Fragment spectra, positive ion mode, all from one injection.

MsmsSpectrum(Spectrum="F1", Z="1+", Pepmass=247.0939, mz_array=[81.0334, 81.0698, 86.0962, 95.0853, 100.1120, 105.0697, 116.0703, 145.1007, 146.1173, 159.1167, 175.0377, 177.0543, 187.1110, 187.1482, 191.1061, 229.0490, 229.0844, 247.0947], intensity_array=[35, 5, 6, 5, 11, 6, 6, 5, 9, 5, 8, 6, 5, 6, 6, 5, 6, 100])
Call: Precursor loses H2O to 229.0844. Low-mass fragments fit 116.0703 C5H10NO2+, 100.1120 C6H14N+, 81.0334 C5H5O+. No confident formula. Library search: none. tR 4.0 min.

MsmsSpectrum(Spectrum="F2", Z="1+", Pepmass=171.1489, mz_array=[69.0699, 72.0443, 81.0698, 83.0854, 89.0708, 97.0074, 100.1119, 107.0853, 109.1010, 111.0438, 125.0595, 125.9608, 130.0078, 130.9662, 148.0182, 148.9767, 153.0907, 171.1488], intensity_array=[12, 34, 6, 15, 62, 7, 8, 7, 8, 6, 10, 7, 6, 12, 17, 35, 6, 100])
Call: Fragment formulas: 89.0708 C3H9N2O+, 83.0854 C6H11+, 72.0443 C3H6NO+. [M+H]+ of C9H18N2O; a weak lead is 3-Cyclohexyl-1,1-dimethylurea, CN(C)C(=O)NC1CCCCC1 or something close to it. tR 4.0 min.
Structure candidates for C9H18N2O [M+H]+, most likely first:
3-Cyclohexyl-1,1-dimethylurea, CN(C)C(=O)NC1CCCCC1, p=48%
none of these, p=52%

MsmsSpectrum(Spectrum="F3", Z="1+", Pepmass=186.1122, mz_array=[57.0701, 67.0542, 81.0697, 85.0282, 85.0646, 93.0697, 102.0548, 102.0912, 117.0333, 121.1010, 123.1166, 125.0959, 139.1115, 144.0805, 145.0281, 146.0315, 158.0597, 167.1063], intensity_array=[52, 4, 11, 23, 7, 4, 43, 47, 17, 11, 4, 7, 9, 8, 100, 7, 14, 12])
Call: Precursor loses C5H7NO3 to 57.0701. Peaks explained: 102.0912 C5H12NO+, 57.0701 C4H9+. C9H16NO3+; most likely C9H15NO3 as [M+H]+. No structure assigned. tR 4.0 min.

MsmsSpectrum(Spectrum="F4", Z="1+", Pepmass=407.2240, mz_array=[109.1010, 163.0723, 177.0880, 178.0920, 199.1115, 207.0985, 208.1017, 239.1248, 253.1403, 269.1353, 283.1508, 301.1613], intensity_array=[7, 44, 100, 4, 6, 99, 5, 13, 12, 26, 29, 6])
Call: Assigned ions: 207.0985 C8H11N6O+, 177.0880 C7H9N6+. C15H31N6O7+; most likely C15H30N6O7 as [M+H]+. No structure assigned. tR 4.0 min.
Structure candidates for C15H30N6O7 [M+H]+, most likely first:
COCOCN(COC)c1nc(N(CO)COC)nc(N(COC)COC)n1, p=49%
none of these, p=51%

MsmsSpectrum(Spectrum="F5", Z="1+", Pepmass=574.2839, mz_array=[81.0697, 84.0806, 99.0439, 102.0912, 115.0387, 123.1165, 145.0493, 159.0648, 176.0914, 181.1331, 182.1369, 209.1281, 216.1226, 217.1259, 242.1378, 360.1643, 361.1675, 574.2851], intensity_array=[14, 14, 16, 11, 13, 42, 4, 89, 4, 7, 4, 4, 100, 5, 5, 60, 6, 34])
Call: Fragment formulas: 360.1643 C16H26NO8+, 216.1226 C10H18NO4+, 159.0648 C7H11O4+. Best ion formula, uncertain: C27H44NO12+. tR 4.0 min.

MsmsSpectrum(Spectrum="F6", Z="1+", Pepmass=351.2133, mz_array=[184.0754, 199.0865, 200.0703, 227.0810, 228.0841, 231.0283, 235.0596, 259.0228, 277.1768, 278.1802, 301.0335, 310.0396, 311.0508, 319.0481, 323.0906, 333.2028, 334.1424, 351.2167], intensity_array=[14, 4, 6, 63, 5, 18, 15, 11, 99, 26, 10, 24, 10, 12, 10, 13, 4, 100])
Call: Precursor loses H2O to 333.2028. Composition C18H32NaO5+; not identified further. This scan alone may not settle the call. tR 4.0 min.

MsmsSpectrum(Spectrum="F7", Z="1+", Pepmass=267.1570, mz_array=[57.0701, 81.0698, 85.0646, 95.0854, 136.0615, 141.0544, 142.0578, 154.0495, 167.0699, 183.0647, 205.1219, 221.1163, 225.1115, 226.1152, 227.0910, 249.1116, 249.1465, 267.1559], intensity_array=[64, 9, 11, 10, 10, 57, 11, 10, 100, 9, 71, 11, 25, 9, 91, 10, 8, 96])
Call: Precursor loses C2H6O to 221.1163. Composition C13H24NaO4+; not identified further. This ion alone may not settle the call. tR 4.0 min.

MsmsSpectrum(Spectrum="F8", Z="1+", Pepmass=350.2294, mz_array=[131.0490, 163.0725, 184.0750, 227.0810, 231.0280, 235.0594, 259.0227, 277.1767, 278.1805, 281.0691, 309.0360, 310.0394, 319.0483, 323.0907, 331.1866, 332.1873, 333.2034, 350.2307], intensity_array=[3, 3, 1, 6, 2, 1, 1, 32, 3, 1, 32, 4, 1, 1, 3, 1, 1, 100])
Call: Best ion formula, uncertain: C18H33NNaO4+. This ion alone may not settle the call. tR 4.0 min.

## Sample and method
Source: Alternaria
Instrument: Q Exactive
Preparation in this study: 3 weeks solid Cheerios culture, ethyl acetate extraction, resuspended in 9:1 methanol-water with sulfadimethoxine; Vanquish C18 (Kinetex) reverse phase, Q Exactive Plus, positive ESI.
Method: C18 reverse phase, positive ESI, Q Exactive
Extract: ethyl acetate
Time: 3 weeks
Material: fungal culture extract
Data set: Chemical and Genetic Fungal Diversity
Keywords: LCMS, ALTERNARIA
